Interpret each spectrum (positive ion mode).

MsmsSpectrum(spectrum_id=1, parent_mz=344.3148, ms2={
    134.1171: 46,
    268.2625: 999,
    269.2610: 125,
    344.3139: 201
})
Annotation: Tentative composition C20H42NO3+. A better scan would help confirm this. Retention time: 389 s.

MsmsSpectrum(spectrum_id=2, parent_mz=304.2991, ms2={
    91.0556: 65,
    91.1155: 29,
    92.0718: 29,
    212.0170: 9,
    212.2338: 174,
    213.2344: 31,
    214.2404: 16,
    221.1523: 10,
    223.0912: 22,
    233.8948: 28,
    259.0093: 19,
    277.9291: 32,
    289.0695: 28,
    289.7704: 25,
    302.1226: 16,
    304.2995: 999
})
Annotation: Composition C21H38N+; not identified further. Retention time: 344 s.

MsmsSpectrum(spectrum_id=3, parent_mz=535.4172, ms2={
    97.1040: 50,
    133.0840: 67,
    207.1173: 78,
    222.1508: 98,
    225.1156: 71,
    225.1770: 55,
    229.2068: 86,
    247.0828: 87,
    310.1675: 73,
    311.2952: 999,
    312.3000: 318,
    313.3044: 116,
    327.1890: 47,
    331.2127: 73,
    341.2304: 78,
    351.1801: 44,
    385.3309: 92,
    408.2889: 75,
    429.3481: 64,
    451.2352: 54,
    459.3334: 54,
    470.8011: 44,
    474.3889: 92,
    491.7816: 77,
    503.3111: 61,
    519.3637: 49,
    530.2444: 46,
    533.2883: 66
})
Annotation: Ion C29H59O8+, likely [M+H]+ of C29H58O8; structure open. Likely class: Glycerolipids. A better scan would help confirm this. Retention time: 474 s.

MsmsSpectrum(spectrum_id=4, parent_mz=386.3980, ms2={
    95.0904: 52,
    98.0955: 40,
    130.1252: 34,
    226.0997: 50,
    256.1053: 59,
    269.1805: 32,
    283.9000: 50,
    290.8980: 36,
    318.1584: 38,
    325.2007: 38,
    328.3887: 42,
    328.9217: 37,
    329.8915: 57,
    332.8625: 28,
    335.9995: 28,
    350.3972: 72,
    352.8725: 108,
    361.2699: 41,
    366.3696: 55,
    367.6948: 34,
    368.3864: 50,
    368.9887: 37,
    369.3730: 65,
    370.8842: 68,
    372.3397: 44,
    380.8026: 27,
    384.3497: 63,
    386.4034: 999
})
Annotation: Precursor loses NH3 to 369.3730, H2O to 368.3864. Tentative composition C24H52NO2+. A better scan would help confirm this. Retention time: 408 s.

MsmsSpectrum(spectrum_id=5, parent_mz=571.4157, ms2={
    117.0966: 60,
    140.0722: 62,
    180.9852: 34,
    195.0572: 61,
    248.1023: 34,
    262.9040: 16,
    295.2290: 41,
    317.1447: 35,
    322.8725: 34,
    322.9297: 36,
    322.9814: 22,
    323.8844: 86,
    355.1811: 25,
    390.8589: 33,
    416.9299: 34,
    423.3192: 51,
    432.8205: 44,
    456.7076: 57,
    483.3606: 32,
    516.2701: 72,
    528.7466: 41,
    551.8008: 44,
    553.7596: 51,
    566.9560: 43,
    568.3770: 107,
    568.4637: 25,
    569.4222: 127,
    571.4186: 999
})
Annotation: Tentative composition C30H60NaO8+. Another ion of the same compound would help confirm this. Retention time: 485 s.

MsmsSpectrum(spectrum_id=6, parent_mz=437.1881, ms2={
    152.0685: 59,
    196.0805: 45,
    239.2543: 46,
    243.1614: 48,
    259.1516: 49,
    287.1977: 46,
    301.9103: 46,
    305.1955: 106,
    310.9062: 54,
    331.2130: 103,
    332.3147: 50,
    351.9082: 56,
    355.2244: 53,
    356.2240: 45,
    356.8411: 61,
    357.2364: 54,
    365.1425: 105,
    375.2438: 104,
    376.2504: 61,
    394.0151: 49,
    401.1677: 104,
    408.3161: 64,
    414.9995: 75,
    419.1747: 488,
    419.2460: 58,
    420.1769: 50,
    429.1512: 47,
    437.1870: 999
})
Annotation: Precursor loses H2O to 419.1747, 2 H2O to 401.1677. Candidate ion formulas, none certain: C16H29N4O10+ 0.14. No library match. Retention time: 369 s.

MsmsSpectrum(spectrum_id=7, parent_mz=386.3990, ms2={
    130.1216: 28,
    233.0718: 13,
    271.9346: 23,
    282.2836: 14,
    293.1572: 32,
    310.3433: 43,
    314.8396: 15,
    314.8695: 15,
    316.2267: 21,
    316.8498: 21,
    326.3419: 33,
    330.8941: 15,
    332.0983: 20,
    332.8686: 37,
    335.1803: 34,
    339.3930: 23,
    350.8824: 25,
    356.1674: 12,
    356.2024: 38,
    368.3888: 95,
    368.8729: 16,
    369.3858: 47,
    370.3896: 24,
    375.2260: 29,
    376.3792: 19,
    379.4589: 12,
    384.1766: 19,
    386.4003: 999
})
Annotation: Precursor loses H2O to 368.3888. Assigned ions: 368.3888 C24H50NO+, 326.3419 C21H44NO+, 130.1216 C7H16NO+. Tentative composition C24H52NO2+. Retention time: 404 s.

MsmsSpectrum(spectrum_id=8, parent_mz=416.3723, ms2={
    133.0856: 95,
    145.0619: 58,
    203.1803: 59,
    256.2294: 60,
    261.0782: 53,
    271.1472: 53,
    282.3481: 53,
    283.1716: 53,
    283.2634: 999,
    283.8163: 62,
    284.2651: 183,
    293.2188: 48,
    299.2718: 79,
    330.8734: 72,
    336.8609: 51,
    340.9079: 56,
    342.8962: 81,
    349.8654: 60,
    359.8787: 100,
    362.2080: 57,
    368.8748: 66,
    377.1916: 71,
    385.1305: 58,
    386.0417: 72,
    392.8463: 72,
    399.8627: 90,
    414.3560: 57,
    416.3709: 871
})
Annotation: Candidate ion formulas, none certain: C24H50NO4+ 0.17. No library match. Retention time: 386 s.

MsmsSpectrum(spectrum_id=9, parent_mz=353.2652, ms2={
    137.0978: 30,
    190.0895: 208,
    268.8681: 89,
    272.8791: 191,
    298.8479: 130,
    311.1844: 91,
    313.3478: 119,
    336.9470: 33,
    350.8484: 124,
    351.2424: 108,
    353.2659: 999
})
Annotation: Composition C19H38NaO4+; not identified further. Another ion of the same compound would help confirm this. Retention time: 426 s.

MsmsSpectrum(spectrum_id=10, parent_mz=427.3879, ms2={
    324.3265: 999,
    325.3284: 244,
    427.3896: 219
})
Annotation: Tentatively carboxymethyl-dimethyl-[3-(octadecanoylamino)propyl]azanium, CCCCCCCCCCCCCCCCCC(=O)NCCC[N+](C)(C)CC(=O)[O-] or a related isomer (C25H50N2O3, [M+H]+). A better scan would help confirm this. Retention time: 387 s.
Possible structures for C25H50N2O3 [M+H]+ (probability): carboxymethyl-dimethyl-[3-(octadecanoylamino)propyl]azanium, CCCCCCCCCCCCCCCCCC(=O)NCCC[N+](C)(C)CC(=O)[O-], p=55%; CC(C)CCCCCCCCCCCCCCC(=O)NCCC[N+](C)(C)CC(=O)[O-], p=4%; something else, p=41%

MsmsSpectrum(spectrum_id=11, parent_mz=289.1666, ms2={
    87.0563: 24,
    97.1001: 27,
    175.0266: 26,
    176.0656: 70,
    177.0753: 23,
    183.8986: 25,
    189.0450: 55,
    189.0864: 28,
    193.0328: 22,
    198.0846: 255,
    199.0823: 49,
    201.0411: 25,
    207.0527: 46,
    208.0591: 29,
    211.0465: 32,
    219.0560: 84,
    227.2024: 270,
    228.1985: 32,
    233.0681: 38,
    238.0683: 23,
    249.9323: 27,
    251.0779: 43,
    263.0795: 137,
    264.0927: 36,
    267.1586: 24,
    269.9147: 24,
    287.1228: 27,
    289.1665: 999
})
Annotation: By mass alone: 97.1001 C7H13+, 87.0563 C3H7N2O+. Formula: undetermined. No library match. Retention time: 357 s.

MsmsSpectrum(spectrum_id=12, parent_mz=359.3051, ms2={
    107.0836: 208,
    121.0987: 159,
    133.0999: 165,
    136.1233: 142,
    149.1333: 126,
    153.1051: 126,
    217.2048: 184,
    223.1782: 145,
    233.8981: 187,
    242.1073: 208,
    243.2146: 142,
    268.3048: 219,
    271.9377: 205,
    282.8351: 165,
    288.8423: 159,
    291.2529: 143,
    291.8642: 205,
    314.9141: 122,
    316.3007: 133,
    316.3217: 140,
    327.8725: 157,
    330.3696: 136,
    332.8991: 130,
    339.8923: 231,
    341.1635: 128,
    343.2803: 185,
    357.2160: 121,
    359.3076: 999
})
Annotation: Precursor loses HNCO to 316.3007. Tentative composition C23H39N2O+. A better scan would help confirm this. Some main peaks are unassigned, so the spectrum may be mixed. Retention time: 409 s.

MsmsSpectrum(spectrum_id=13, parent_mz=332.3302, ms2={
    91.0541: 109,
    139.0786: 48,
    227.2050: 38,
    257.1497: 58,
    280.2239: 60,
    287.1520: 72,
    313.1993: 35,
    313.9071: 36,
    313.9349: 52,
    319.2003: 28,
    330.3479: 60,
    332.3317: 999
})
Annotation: Composition C23H42N+; not identified further. A better scan would help confirm this. Retention time: 380 s.

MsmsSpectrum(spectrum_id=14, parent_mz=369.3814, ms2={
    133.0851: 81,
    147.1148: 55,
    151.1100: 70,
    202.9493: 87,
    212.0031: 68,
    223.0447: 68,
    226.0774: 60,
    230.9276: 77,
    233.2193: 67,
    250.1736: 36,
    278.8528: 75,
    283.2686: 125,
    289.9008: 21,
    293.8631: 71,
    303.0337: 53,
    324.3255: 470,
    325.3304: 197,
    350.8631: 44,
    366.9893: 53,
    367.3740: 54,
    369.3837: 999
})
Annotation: Precursor loses C2H7N to 324.3255. Composition C23H49N2O+; not identified further. A better scan would help confirm this. Retention time: 404 s.

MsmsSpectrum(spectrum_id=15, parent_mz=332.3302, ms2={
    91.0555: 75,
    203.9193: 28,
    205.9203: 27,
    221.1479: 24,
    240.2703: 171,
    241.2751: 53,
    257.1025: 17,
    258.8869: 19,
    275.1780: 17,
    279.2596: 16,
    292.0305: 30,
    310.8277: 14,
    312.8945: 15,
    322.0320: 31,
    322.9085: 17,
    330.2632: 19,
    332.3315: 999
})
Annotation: Fragments: 240.2703 C16H34N+, 91.0555 C7H7+. [M]+ of C23H42N: Benzyl-dimethyl-tetradecylammonium, CCCCCCCCCCCCCC[N+](C)(C)Cc1ccccc1, or an isomer much like it. Retention time: 376 s.

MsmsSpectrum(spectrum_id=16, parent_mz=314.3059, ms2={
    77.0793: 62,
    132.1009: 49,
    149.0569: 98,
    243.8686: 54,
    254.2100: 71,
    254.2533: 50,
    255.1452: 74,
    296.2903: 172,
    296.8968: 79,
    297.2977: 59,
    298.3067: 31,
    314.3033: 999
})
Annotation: Tentative composition C19H40NO2+. Retention time: 417 s.

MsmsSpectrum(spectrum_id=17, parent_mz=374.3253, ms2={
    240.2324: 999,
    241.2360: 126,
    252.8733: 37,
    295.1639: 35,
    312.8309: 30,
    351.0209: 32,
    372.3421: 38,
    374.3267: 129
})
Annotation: Candidate ion formulas, none certain: C21H44NO4+ 0.09. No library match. Retention time: 367 s.

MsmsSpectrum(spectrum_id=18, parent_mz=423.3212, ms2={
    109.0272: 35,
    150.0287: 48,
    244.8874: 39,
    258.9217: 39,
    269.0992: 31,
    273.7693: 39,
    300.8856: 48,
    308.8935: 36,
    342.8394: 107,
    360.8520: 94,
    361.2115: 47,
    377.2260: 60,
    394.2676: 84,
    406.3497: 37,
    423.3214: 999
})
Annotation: Tentative composition C27H44NaO2+. Another ion of the same compound would help confirm this. Retention time: 488 s.

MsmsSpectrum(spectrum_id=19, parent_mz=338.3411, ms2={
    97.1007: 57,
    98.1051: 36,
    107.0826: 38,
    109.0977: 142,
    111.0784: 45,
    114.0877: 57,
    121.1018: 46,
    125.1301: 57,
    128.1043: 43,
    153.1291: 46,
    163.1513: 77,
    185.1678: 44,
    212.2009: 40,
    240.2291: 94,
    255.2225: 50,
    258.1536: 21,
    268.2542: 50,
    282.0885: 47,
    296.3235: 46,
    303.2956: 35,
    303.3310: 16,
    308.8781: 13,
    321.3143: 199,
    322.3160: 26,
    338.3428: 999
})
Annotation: Precursor loses NH3 to 321.3143. Peaks explained: 321.3143 C22H41O+, 212.2009 C13H26NO+, 153.1291 C10H17O+, 121.1018 C9H13+, 97.1007 C7H13+. Ion C22H44NO+, likely [M+H]+ of C22H43NO; structure open. Retention time: 503 s.

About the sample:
Source: Homo sapiens
Acquired on: maXis
This injection: material: facial skin swab; clinical group: healthy; method: C18 reverse phase, ESI positive, maXis; extract: ethanol-water 1:1
Project: Shiseido skin samples
Accession: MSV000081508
